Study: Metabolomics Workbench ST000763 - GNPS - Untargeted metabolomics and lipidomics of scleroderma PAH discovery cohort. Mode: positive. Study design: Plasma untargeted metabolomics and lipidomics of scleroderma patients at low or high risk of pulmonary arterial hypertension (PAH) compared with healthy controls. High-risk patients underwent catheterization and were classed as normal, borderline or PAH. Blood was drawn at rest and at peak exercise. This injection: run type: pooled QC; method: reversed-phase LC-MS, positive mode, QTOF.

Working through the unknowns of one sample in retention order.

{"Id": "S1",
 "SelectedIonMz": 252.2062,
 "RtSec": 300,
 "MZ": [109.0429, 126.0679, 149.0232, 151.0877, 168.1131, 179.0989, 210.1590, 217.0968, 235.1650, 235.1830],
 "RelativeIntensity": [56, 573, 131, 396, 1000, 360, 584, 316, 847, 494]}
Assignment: Best ion formula, uncertain: C14H26N3O+.

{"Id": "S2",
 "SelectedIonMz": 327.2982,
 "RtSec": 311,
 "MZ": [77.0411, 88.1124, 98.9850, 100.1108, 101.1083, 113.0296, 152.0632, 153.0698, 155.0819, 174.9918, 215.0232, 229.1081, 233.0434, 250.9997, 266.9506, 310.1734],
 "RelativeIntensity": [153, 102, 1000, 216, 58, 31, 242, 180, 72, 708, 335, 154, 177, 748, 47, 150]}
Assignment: Low-mass fragments fit 101.1083 C5H13N2+, 88.1124 C5H14N+.

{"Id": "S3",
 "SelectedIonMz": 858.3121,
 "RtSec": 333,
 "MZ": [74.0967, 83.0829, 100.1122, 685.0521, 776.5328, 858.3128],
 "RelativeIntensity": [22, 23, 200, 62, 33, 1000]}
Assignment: Low-mass fragments fit 100.1122 C6H14N+, 74.0967 C4H12N+.

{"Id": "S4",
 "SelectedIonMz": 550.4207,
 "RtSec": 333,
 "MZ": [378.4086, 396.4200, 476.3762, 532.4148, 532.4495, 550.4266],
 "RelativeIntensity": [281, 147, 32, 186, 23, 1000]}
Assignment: Ion C29H61NO6P+, likely [M+H]+ of C29H60NO6P; structure open.
Annotated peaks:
378.4086: C26H52N+
396.4200: C26H54NO+
532.4148: C29H59NO5P+
550.4266: C29H61NO6P+ (precursor)

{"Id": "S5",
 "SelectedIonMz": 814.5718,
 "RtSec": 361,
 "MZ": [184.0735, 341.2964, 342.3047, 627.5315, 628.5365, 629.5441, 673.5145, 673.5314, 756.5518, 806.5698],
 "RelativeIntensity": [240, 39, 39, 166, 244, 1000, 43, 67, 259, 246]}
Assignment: Best ion formula, uncertain: C46H82NNaO7P+. This ion alone may not settle the call.
Annotated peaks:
628.5365: C35H76NNaO4P+

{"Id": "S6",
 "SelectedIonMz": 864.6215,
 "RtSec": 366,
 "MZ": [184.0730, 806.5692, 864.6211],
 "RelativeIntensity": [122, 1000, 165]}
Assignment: Best ion formula, uncertain: C46H88NO13+. The selected precursor is its M+2 isotope peak.

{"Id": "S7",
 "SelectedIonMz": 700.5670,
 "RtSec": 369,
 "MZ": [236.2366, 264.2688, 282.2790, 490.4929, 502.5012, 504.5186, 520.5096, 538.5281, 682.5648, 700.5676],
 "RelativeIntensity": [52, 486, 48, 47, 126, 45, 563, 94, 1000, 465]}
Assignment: Best ion formula, uncertain: C40H78NO8+. A better scan would help confirm this.
Annotated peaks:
236.2366: C16H30N+
264.2688: C18H34N+
282.2790: C18H36NO+
520.5096: C34H66NO2+
682.5648: C40H76NO7+
700.5676: C40H78NO8+ (precursor)

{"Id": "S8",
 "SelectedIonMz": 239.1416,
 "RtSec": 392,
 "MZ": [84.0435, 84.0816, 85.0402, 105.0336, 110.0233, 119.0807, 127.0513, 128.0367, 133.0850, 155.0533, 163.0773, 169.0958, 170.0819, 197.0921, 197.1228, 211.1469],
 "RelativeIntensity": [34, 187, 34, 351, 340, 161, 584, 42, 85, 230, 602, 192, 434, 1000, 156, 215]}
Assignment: Mass differences fit CO to 211.1469. Low-mass fragments fit 170.0819 C8H12NO3+, 119.0807 C4H11N2O2+, 84.0816 C5H10N+. Often a marker: 84.0816 (lysine or pipecolate immonium); isomers are possible.

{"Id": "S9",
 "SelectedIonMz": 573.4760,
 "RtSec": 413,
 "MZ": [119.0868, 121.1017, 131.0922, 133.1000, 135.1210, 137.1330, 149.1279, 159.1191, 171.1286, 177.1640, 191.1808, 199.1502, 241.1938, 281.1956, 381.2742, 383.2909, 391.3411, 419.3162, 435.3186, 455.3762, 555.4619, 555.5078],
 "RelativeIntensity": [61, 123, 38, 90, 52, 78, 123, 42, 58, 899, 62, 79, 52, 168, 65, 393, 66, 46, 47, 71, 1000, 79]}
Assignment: Low-mass fragments fit 149.1279 C6H17N2O2+, 137.1330 C10H17+, 121.1017 C9H13+.

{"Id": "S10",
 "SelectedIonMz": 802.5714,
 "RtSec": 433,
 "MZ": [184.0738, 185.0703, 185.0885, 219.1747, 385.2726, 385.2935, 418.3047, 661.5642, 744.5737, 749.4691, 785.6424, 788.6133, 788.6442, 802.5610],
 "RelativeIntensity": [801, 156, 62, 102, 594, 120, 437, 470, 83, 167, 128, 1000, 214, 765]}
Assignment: The ion is C47H81NO7P+. A better scan would help confirm this.

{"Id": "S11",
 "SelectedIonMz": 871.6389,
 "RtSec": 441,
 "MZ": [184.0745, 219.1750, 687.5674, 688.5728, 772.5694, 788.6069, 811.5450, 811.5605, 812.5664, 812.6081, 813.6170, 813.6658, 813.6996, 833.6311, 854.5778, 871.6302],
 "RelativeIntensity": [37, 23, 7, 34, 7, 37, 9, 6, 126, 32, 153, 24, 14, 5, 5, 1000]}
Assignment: A weak lead: PC O-42:6, C50H90NO7P, [M+Na]+. The selected precursor is its M+1 isotope peak.

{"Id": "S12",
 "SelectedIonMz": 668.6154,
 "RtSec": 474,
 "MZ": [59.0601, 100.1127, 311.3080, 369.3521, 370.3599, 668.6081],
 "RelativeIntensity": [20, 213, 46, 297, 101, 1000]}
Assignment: Best ion formula, uncertain: C41H82NO5+. A better scan would help confirm this.

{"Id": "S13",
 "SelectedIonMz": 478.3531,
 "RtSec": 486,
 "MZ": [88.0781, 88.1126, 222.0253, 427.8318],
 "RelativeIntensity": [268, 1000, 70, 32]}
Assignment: Low-mass fragments fit 88.1126 C5H14N+. Candidate ion formulas, none certain: C28H48NO5+ (score 0.40, explains 54%).

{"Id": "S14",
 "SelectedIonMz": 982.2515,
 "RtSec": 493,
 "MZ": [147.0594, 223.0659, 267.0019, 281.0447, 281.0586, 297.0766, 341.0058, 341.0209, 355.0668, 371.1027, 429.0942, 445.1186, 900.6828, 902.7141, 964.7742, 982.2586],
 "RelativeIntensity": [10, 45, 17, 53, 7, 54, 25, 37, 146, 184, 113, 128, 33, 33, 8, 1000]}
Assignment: Likely siloxane background ion.

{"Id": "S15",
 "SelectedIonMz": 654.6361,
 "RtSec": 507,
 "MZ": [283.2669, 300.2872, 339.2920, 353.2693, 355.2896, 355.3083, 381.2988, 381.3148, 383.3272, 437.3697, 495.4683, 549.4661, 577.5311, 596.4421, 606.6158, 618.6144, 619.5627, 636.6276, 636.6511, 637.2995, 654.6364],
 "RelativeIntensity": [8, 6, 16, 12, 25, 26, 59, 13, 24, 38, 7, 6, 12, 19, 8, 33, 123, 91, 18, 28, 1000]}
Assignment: Best ion formula, uncertain: C41H84NO4+. A better scan would help confirm this.

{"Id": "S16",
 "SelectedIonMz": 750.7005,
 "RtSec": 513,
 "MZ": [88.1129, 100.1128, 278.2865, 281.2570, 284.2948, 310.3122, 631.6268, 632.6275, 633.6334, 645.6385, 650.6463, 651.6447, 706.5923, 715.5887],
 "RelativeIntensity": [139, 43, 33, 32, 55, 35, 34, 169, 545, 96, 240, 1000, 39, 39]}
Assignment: Low-mass fragments fit 88.1129 C5H14N+. Candidate ion formulas, none certain: C47H92NO5+ (score 0.24, explains 74%).

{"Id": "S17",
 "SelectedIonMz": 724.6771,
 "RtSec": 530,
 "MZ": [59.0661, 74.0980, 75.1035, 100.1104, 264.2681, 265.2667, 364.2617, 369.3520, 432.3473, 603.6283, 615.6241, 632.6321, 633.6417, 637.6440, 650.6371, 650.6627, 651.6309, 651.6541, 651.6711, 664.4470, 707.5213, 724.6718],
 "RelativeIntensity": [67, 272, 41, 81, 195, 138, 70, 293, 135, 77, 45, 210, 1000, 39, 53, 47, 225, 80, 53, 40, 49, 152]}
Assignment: Candidate ion formulas, none certain: C45H90NO5+ (score 0.17, explains 53%).

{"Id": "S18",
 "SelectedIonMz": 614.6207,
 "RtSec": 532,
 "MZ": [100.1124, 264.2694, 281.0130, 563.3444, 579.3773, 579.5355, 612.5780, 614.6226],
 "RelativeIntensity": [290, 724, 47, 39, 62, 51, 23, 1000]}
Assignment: Low-mass fragments fit 100.1124 C6H14N+. Candidate ion formulas, none certain: C42H80NO+ (score 0.33, explains 49%).

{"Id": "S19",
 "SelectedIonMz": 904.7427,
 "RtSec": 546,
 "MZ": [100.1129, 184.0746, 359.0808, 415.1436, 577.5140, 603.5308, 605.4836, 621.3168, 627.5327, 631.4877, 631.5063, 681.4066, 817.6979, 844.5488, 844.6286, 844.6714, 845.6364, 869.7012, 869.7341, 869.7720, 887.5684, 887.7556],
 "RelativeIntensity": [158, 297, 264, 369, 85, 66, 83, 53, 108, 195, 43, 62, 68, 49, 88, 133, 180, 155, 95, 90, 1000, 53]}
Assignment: Mass differences fit H2O + NH3 to 869.7012. Low-mass fragments fit 100.1129 C6H14N+.

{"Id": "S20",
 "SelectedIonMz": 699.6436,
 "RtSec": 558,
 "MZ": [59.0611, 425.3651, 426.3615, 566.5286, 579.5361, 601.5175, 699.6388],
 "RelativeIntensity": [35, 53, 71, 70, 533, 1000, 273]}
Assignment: Likely inorganic or metal-containing ion.

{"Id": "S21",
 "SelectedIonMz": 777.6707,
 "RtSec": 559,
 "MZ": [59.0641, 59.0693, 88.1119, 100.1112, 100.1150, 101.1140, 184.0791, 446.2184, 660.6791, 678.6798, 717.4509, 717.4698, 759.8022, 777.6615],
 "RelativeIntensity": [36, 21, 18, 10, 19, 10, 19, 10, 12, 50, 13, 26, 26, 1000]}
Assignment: Low-mass fragments fit 100.1112 C6H14N+, 88.1119 C5H14N+.

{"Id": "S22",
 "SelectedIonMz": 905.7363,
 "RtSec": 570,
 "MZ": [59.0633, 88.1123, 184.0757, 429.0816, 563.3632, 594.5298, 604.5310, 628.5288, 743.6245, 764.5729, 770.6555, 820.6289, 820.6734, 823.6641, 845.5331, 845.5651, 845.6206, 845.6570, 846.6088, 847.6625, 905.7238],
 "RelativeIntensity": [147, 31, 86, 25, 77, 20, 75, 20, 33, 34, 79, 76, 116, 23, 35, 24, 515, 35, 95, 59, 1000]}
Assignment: Best ion formula, uncertain: C57H97N2O6+. This ion alone may not settle the call.
